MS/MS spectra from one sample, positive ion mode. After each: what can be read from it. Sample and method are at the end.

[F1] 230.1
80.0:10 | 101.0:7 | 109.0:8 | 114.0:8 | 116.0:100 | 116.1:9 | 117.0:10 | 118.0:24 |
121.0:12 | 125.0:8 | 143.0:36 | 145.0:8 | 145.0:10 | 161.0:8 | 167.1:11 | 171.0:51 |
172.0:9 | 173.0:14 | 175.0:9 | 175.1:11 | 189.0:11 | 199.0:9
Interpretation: [M+H]+ of C6H8ClN7O; probably Amiloride, NC(N)=NC(=O)c1nc(Cl)c(N)nc1N or a near isomer. RT 2.6 min.
Chance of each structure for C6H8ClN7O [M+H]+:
Amiloride, NC(N)=NC(=O)c1nc(Cl)c(N)nc1N: 49%
N=NCNC(=O)c1nc(Cl)c(N)nc1N: 7%
none of these: 44%

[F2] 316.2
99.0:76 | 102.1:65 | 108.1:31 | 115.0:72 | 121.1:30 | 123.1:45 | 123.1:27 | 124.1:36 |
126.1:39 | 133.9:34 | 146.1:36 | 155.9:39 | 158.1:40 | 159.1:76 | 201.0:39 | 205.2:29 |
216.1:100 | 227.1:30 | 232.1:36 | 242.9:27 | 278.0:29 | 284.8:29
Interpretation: Best ion formula, uncertain: C16H30NO5+. A better scan would help confirm this. RT 2.8 min.

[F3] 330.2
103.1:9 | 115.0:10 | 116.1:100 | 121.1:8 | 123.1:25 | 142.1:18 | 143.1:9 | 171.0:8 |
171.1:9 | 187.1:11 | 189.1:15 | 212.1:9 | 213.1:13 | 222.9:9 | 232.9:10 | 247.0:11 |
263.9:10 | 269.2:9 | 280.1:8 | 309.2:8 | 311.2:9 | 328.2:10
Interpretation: C17H32NO5+; most likely C17H31NO5 as [M+H]+. No structure assigned. A better scan would help confirm this. RT 3.1 min.

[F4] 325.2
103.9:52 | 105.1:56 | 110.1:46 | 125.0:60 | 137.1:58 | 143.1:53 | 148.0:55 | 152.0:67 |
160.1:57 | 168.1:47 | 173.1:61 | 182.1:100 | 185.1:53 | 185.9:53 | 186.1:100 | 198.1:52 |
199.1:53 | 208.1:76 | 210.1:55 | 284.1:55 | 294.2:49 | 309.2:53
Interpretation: Best ion formula, uncertain: C20H25N2O2+. RT 3.1 min.

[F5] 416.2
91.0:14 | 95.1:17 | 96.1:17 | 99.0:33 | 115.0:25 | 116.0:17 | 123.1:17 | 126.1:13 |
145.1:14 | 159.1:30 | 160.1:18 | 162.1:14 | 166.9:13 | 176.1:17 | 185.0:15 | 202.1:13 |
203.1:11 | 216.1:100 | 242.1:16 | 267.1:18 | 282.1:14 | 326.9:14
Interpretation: C20H34NO8+; most likely C20H33NO8 as [M+H]+. No structure assigned. A better scan would help confirm this. RT 3.1 min.
Chance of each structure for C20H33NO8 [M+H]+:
COC(=O)CCC(=O)OCCN1C(C)(C)CC(OC(=O)CCC(=O)O)CC1(C)C (in silico): 13%
none of these: 87%

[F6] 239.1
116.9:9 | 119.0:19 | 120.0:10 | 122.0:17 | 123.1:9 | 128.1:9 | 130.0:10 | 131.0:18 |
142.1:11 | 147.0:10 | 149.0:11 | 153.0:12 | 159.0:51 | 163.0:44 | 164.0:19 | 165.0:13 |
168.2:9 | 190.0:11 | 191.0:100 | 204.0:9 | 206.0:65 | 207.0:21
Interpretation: Best ion formula, uncertain: C12H15O5+. A better scan would help confirm this. RT 3.3 min.

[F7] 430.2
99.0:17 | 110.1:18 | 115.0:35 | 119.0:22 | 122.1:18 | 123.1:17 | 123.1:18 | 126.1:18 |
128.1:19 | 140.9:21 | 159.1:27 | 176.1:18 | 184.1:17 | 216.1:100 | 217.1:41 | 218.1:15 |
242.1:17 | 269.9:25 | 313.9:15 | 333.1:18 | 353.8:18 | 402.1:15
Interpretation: The ion is C21H36NO8+. A better scan would help confirm this. RT 3.4 min.

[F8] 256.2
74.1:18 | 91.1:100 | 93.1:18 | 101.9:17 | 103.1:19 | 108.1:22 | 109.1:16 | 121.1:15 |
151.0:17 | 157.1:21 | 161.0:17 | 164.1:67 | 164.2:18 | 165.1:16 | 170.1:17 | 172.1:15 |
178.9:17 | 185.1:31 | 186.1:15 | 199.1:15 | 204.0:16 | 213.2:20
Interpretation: Best ion formula, uncertain: C17H22NO+. RT 3.7 min.

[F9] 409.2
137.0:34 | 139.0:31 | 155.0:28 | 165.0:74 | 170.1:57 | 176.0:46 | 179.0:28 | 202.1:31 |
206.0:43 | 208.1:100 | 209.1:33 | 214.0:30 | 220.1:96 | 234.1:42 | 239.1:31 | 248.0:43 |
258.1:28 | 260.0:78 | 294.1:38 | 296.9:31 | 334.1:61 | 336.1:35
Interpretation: [M+H]+ of C20H25ClN2O5; best candidate, uncertain: amlodipine, CCOC(=O)C1=C(COCCN)NC(C)=C(C(=O)OC)C1c1ccccc1Cl. RT 3.9 min.
Chance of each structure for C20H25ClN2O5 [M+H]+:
amlodipine, CCOC(=O)C1=C(COCCN)NC(C)=C(C(=O)OC)C1c1ccccc1Cl: 58%
CCOC(O)=C1C(COCCN)=NC(C)=C(C(=O)OC)C1c1ccccc1Cl: 11%
none of these: 31%

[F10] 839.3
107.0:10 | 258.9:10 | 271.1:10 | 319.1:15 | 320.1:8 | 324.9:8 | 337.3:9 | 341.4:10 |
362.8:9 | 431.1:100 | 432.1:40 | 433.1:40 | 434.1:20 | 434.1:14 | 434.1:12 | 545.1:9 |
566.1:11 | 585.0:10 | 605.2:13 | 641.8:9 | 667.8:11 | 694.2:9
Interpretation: [2M+Na]+ of C20H25ClN2O5; best candidate, uncertain: amlodipine, CCOC(=O)C1=C(COCCN)NC(C)=C(C(=O)OC)C1c1ccccc1Cl. This ion alone may not settle the call. RT 4.1 min.

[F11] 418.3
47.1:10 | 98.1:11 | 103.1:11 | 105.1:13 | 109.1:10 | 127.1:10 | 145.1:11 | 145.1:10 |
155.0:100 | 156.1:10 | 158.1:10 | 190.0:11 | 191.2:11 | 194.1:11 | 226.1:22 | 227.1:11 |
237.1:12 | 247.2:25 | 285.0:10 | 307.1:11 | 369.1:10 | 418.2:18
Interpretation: [M+H]+ of C26H31N3O2, probably COc1ccccc1N1CCN(CCCCNC(=O)c2ccc3ccccc3c2)CC1. RT 4.1 min.
Chance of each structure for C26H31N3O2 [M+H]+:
COc1ccccc1N1CCN(CCCCNC(=O)c2ccc3ccccc3c2)CC1: 80%
none of these: 20%

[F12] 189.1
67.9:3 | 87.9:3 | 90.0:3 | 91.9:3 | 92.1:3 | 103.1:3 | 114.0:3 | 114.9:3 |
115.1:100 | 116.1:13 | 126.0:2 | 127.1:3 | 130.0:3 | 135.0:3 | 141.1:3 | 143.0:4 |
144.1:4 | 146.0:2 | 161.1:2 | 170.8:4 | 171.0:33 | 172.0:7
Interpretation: C11H9O3+; most likely C11H8O3 as [M+H]+. No structure assigned. RT 4.5 min.
Chance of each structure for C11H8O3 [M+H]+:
3-Hydroxy-2-naphthoic acid, O=C(O)c1cc2ccccc2cc1O: 13%
none of these: 87%

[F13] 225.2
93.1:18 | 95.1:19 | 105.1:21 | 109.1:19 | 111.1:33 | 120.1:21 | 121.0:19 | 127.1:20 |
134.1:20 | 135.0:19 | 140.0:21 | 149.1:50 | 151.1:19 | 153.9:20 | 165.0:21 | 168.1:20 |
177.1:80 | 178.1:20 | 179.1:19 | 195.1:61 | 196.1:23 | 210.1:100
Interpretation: Best ion formula, uncertain: C13H21O3+. RT 4.7 min.

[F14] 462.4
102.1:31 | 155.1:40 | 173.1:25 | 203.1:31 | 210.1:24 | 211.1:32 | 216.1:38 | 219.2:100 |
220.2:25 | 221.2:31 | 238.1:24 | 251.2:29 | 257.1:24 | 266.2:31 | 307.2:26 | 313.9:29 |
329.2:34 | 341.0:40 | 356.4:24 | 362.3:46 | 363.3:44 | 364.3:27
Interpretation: Best ion formula, uncertain: C28H48NO4+. RT 4.7 min.

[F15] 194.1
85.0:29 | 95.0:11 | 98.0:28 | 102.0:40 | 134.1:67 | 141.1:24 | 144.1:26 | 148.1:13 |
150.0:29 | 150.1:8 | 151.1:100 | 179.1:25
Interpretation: Best ion formula, uncertain: C11H16NO2+. RT 5.1 min.

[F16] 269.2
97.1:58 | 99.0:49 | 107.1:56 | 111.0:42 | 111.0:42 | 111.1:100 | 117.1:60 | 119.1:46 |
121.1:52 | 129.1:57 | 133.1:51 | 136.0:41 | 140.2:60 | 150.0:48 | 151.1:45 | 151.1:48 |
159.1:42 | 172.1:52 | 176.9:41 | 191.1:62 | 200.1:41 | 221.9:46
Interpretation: Best ion formula, uncertain: C15H25O4+. A better scan would help confirm this. RT 5.3 min.

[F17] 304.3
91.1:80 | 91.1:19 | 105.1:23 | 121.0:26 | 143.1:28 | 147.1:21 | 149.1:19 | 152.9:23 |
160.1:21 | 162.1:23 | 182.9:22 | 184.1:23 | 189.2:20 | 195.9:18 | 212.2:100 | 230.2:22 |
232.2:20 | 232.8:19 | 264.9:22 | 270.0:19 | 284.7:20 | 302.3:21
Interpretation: Best ion formula, uncertain: C21H38N+. A better scan would help confirm this. RT 5.4 min.

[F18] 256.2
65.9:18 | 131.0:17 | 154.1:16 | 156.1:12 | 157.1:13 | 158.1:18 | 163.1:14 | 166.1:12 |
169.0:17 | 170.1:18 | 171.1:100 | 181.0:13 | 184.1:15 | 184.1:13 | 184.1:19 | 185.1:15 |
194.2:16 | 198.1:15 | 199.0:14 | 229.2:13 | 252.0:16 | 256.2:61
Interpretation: Best ion formula, uncertain: C18H26N+. A better scan would help confirm this. RT 5.5 min.

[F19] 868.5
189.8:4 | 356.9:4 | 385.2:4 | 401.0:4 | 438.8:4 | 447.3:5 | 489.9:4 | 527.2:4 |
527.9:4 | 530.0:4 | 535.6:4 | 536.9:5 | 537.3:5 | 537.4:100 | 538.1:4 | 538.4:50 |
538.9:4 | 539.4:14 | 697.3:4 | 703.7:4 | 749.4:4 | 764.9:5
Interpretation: Best ion formula, uncertain: C45H74NO15+. A better scan would help confirm this. RT 5.5 min.

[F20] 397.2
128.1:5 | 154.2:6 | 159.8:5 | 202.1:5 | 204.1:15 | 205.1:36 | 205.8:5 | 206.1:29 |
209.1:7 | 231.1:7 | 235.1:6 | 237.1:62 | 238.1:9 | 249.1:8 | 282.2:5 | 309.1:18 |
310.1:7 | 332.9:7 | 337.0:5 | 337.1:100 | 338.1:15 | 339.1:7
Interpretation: [M+H]+ of C25H20N2O3, probably COC(=O)C(NC(=O)c1cc(-c2ccccc2)nc2ccccc12)c1ccccc1. RT 5.6 min.
Chance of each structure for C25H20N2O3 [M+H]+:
COC(=O)C(NC(=O)c1cc(-c2ccccc2)nc2ccccc12)c1ccccc1: 74%
none of these: 26%

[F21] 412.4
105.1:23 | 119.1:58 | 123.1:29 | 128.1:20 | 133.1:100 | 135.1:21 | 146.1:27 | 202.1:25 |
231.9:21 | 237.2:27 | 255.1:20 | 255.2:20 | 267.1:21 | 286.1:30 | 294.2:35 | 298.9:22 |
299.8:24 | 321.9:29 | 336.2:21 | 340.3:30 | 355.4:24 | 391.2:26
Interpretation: Best ion formula, uncertain: C25H50NO3+. A better scan would help confirm this. RT 5.6 min.

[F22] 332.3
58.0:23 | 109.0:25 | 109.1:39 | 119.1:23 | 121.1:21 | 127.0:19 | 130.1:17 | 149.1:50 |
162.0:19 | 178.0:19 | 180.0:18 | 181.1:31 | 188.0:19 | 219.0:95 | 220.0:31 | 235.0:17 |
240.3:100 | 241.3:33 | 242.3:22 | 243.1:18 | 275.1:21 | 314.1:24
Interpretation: Best ion formula, uncertain: C23H42N+. A better scan would help confirm this. RT 5.9 min.

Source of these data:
Mass spectrometer: maXis
Study design: A library of known pharmacologically active compounds was pooled by plate row and analysed by LC-MS/MS to build reference spectra for a spectral library. Each run holds a pool of compounds from one library stock plate, with no biological comparison.
Preparation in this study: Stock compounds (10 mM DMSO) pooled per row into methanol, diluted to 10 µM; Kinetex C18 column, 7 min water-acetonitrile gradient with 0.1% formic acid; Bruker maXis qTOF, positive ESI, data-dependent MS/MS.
Extract: methanol
Run type: standard
Dose: 10 µM
Title: NIH Pharmacologically Active Library
